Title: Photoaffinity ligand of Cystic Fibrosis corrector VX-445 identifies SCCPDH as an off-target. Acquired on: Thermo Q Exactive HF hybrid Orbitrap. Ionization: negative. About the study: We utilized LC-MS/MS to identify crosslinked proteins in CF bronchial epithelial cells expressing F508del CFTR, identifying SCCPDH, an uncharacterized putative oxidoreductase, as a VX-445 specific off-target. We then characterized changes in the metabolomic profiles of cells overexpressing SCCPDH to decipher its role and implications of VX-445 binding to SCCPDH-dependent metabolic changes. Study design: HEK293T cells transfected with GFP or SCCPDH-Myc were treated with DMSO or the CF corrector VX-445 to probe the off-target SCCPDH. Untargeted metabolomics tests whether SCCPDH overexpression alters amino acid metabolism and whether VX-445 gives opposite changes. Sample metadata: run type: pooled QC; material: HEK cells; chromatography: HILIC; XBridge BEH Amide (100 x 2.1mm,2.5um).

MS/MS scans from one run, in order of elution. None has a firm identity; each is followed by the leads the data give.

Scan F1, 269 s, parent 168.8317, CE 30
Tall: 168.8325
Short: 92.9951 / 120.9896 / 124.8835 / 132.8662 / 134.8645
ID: Reads as inorganic or metal-containing ion. Estimated probability 0.65.

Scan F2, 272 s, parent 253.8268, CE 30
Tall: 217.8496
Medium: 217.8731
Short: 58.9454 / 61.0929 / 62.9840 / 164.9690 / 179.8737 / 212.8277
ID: Reads as inorganic or metal-containing ion. Estimated probability 0.65.

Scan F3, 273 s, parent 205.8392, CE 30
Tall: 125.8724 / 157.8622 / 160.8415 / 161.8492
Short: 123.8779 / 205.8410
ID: Reads as inorganic or metal-containing ion. Estimated probability 0.80.

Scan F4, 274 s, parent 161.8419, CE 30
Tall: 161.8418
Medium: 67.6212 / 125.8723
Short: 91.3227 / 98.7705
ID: Reads as inorganic or metal-containing ion. A better scan would help confirm this. Estimated probability 0.78.

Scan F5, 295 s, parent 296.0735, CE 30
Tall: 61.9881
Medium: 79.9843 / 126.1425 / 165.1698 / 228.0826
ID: Tentative formulas, best first: C10H19NO5PS- (score 0.28, explains 87%).

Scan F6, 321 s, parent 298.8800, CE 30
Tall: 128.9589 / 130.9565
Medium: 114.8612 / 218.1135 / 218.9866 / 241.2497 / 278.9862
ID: Reads as inorganic or metal-containing ion. Estimated probability 0.65.

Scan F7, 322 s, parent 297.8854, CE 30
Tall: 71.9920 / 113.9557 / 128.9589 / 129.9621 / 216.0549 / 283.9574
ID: Reads as inorganic or metal-containing ion. Estimated probability 0.65.

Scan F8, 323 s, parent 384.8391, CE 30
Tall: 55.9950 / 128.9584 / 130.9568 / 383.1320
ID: Reads as inorganic or metal-containing ion. Estimated probability 0.65.

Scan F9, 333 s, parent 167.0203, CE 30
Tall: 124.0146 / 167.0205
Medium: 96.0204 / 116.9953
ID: Tentatively Uric acid, O=c1[nH]c(=O)c2[nH]c(O)nc2[nH]1 or a related isomer (C5H4N4O3, [M-H]-). Estimated probability 0.57.
Structure candidates for C5H4N4O3 [M-H]-, most likely first: Uric acid, O=c1[nH]c(=O)c2[nH]c(O)nc2[nH]1 0.44; 3-hydroxy-7H-purine-2,6-dione, O=c1[nH]c(=O)n(O)c2nc[nH]c12 0.07; something else 0.49
Peak formulas, by exact mass: 96.0204 C3H2N3O-; 124.0146 C4H2N3O2-; 167.0205 precursor

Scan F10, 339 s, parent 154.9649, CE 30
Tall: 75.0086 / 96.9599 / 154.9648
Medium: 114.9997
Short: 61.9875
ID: [M-H]- of C2H4O6S, probably 2-(sulfooxy)acetic acid, O=C(O)COS(=O)(=O)O. Class: Organic sulfuric acids and derivatives. Estimated probability 0.79.
Structure candidates for C2H4O6S [M-H]-, most likely first: 2-(sulfooxy)acetic acid, O=C(O)COS(=O)(=O)O 0.79; something else 0.21
Peak formulas, by exact mass: 75.0086 C2H3O3-; 96.9599 HO4S- hydrogen sulfate; 154.9648 precursor

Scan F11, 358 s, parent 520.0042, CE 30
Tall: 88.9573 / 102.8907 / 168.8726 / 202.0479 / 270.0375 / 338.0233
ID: Tentative composition C11H17N5O13P3-. Estimated probability 0.70.

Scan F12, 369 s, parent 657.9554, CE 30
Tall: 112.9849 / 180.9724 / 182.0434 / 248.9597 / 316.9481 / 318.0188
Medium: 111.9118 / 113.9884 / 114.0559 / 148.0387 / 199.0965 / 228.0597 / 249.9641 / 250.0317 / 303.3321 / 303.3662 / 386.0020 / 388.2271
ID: Likely salt cluster ion: C13H16NO18Na8-. Estimated probability 0.69. The spectrum may be mixed.

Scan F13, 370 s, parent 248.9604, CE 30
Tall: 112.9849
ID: Likely salt cluster ion: C4O4F6Na-. Estimated probability 0.97.

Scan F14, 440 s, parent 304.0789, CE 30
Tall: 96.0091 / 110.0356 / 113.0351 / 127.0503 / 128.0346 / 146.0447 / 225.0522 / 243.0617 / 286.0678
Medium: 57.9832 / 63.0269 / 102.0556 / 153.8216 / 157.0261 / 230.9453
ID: Ion C10H14N3O8-, likely [M-H]- of C10H15N3O8; structure open. Estimated probability 0.83.
Structure candidates for C10H15N3O8 [M-H]-, most likely first: NC(=O)NC(CC(=O)O)C(=O)NC(CCC(=O)O)C(=O)O (in silico) 0.17; something else 0.83
Peak formulas, by exact mass: 96.0091 C4H2NO2-; 102.0556 C4H8NO2-; 110.0356 C4H4N3O-; 113.0351 C4H5N2O2-; 127.0503 C5H7N2O2-; 128.0346 C5H6NO3-; 146.0447 C5H8NO4-; 157.0261 C5H5N2O4-; 225.0522 C9H9N2O5-; 243.0617 C9H11N2O6-; 286.0678 C10H12N3O7-

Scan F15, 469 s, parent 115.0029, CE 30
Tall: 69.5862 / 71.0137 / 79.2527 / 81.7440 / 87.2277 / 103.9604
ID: Tentative composition C4H3O4-. Another ion of the same compound would help confirm this. Some main peaks are unassigned, so the spectrum may be mixed.

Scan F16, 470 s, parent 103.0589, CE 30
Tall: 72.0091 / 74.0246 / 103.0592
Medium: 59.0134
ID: Tentative composition C5H11S-. Some main peaks are unassigned, so the spectrum may be mixed.

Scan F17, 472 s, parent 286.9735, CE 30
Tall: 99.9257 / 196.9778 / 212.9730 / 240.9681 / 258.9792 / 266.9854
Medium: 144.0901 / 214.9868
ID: Reads as inorganic or metal-containing ion. Estimated probability 0.80.

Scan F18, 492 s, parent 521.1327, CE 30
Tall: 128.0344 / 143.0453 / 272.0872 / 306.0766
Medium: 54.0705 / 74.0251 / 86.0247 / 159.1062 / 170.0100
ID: No annotation.

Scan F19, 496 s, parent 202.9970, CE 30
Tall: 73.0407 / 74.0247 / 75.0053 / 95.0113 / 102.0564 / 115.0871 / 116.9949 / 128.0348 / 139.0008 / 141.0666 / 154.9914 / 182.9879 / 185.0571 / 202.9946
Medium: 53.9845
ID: Precursor loses C3H2O3 to 116.9949.
